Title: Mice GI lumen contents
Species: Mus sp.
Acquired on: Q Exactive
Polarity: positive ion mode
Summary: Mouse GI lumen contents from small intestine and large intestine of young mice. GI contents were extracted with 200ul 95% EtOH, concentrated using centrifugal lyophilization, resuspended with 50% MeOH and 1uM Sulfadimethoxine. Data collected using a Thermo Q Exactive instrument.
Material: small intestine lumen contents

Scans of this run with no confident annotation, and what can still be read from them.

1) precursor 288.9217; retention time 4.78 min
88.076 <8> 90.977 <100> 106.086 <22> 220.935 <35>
Likely inorganic or metal-containing ion. (p = 0.80)

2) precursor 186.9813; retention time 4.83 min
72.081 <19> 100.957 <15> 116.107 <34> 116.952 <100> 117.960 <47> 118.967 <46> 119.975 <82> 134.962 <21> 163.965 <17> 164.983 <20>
Likely inorganic or metal-containing ion. (p = 0.80)

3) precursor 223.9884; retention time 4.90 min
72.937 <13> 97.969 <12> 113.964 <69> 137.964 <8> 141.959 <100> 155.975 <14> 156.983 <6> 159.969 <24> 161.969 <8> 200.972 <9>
Likely inorganic or metal-containing ion. (p = 0.80)

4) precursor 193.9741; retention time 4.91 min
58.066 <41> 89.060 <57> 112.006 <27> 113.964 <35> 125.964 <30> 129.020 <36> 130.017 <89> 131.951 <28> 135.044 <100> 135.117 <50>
Formula: undetermined. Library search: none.

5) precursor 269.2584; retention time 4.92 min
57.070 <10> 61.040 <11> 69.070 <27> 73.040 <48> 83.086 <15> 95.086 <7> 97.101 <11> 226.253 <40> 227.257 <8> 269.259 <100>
C16H33N2O+; most likely C16H32N2O as [M+H]+. No structure assigned. (p = 0.77).
Annotated peaks: 269.259: C16H33N2O+ precursor; 226.253: C15H32N+; 97.101: C7H13+; 95.086: C7H11+; 83.086: C6H11+; 73.040: C2H5N2O+; 69.070: C5H9+; 57.070: C4H9+

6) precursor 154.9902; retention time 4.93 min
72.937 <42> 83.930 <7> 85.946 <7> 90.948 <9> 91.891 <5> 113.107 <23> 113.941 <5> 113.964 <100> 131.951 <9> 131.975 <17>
Likely inorganic or metal-containing ion. (p = 0.80)

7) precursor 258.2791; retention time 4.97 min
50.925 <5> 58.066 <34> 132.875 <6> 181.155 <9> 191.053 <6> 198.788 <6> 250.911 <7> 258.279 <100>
Tentative composition C16H36NO+.

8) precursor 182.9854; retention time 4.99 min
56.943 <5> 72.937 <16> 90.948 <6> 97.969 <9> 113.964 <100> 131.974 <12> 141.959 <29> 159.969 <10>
Likely inorganic or metal-containing ion. (p = 0.80)

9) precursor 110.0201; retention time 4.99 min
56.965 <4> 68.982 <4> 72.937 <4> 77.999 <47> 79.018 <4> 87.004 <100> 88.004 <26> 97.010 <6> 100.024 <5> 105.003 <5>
Probably not a sample metabolite as such: magnesium adduct ion, MgC2H4N3O+. (p = 0.91)

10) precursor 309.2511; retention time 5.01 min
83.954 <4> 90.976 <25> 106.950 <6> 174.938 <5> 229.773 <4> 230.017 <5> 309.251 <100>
Tentative composition C16H34N2NaO2+. This ion alone may not settle the call.

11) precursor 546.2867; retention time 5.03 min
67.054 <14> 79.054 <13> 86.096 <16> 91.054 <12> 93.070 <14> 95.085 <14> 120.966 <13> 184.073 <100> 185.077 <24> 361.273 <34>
By mass alone: 95.085 C7H11+, 93.070 C7H9+, 91.054 C7H7+, 86.096 C5H12N+, 79.054 C6H7+, 67.054 C5H7+. Formula: undetermined. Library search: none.

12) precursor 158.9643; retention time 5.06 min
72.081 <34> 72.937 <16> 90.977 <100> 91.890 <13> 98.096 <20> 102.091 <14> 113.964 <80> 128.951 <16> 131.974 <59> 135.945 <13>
Likely inorganic or metal-containing ion. (p = 0.80)

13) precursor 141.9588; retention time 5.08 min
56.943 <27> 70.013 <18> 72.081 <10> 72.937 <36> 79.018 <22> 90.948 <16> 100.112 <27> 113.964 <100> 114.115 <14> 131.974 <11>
Likely inorganic or metal-containing ion. (p = 0.80)

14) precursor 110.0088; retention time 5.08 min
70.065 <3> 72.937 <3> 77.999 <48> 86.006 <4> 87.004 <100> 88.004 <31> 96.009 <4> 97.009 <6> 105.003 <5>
Probably not a sample metabolite as such: magnesium adduct ion, MgC3H4NO2+. (p = 0.94)

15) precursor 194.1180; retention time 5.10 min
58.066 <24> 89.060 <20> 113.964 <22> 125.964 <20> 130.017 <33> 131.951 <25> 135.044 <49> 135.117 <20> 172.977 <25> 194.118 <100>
Tentative composition C11H16NO2+.

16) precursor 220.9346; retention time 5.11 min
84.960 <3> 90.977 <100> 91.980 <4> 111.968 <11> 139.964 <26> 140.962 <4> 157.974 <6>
Likely inorganic or metal-containing ion. (p = 0.80)

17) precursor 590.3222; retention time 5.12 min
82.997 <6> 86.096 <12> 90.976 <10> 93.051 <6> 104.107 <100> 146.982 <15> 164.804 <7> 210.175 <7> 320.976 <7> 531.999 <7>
A weak lead: LPC 22:6, C30H50NO7P, [M+Na]+. (p = 0.57).
Annotated peaks: 146.982: C2H5NaO4P+; 104.107: C5H14NO+; 86.096: C5H12N+

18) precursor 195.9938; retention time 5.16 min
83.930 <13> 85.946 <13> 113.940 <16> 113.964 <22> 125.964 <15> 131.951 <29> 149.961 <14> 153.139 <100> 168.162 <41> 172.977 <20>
Likely inorganic or metal-containing ion. (p = 0.80)

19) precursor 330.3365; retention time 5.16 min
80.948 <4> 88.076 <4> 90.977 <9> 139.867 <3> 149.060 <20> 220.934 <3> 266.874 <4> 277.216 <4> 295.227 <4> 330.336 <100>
The ion is C20H44NO2+.

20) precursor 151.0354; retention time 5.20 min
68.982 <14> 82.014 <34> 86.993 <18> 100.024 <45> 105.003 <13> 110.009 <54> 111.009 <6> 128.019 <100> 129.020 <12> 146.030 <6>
Probably not a sample metabolite as such: magnesium adduct ion, MgC5H7N2O2+. (p = 0.79)

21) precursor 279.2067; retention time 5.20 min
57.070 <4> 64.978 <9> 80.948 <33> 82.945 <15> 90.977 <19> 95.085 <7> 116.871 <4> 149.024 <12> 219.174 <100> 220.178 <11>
C16H27N2O2+; most likely C16H26N2O2 as [M+H]+. No structure assigned. Likely class: Benzene and substituted derivatives. This scan alone may not settle the call. (p = 0.91).
Ranked candidates for C16H26N2O2 [M+H]+: (3,5-ditert-butyl-4-hydroxyphenyl)methylurea, CC(C)(C)c1cc(CNC(N)=O)cc(C(C)(C)C)c1O (18%); CN(Cc1cc(C(C)(C)C)c(O)c(C(C)(C)C)c1)N=O (in silico) (4%); other (78%)
Annotated peaks: 219.174: C15H23O+; 95.085: C7H11+; 57.070: C4H9+

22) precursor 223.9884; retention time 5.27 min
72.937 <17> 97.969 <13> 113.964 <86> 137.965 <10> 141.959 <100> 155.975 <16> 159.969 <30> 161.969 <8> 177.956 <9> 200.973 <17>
Likely inorganic or metal-containing ion. (p = 0.80)

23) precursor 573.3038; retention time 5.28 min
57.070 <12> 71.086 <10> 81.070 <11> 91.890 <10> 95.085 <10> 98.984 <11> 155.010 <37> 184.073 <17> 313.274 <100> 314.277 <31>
Probably LPI 16:0, C25H49O12P, as [M+H]+. (p = 0.77).
Annotated peaks: 313.274: C19H37O3+; 184.073: C9H12O4+•; 155.010: C3H8O5P+; 98.984: H4O4P+; 95.085: C7H11+; 81.070: C6H9+; 71.086: C5H11+; 57.070: C4H9+

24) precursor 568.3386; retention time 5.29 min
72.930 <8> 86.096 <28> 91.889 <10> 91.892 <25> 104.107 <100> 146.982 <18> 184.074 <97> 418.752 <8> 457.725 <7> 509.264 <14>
Tentative composition C28H52NNaO7P+. Likely class: Glycerophospholipids. (p = 0.77).
Annotated peaks: 509.264: C25H43NaO7P+; 146.982: C2H5NaO4P+; 104.107: C5H14NO+; 86.096: C5H12N+

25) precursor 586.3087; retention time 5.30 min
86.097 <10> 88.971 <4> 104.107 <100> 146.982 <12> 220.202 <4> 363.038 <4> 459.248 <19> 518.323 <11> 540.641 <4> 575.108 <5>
By mass alone: 104.107 C5H14NO+, 86.097 C5H12N+. Commonly read as 104.107 (choline), though other structures fit. Formula: undetermined. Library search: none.

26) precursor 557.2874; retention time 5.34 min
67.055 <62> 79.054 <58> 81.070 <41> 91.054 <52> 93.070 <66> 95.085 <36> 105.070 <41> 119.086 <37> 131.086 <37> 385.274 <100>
A weak lead: LPG 22:6, C28H45O9P, [M+H]+. (p = 0.64).
Annotated peaks: 385.274: C25H37O3+; 131.086: C10H11+; 119.086: C9H11+; 105.070: C8H9+; 95.085: C7H11+; 93.070: C7H9+; 91.054: C7H7+; 81.070: C6H9+; 79.054: C6H7+; 67.055: C5H7+

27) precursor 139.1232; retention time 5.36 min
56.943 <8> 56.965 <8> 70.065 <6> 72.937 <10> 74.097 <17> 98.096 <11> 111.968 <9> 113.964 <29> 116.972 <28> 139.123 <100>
Tentative composition C8H15N2+. The call may need more than this one scan.

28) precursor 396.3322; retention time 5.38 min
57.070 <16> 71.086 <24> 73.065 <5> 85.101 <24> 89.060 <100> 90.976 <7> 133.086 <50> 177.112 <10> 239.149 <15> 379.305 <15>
Tentatively 2-[2-[2-[2-(2-decoxyethoxy)ethoxy]ethoxy]ethoxy]ethanol, CCCCCCCCCCOCCOCCOCCOCCOCCO or a related isomer (C20H42O6, [M+NH4]+). Likely class: Organooxygen compounds. (p = 0.52).
Ranked candidates for C20H42O6 [M+NH4]+: 2-[2-[2-[2-(2-decoxyethoxy)ethoxy]ethoxy]ethoxy]ethanol, CCCCCCCCCCOCCOCCOCCOCCOCCO (52%); CCCCC(C)CCCCOCCOCCOCCOCCOCCO (6%); CCCCCCC(C)CCOCCOCCOCCOCCOCCO (5%); CC(C)CCCCCCCOCCOCCOCCOCCOCCO (4%); CCCCCC(C)CCCOCCOCCOCCOCCOCCO (4%); other (29%)
Annotated peaks: 379.305: C20H43O6+; 239.149: C10H23O6+; 177.112: C8H17O4+; 133.086: C6H13O3+; 89.060: C4H9O2+; 85.101: C6H13+; 73.065: C4H9O+; 71.086: C5H11+; 57.070: C4H9+

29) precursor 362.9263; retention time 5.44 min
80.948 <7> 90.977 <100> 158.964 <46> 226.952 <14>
Probably not a sample metabolite as such: salt cluster ion, C5H5O10Na6+. (p = 0.94)

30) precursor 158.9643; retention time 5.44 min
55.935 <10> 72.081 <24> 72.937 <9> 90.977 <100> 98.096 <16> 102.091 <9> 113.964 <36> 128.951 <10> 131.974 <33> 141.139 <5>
Likely inorganic or metal-containing ion. (p = 0.80)
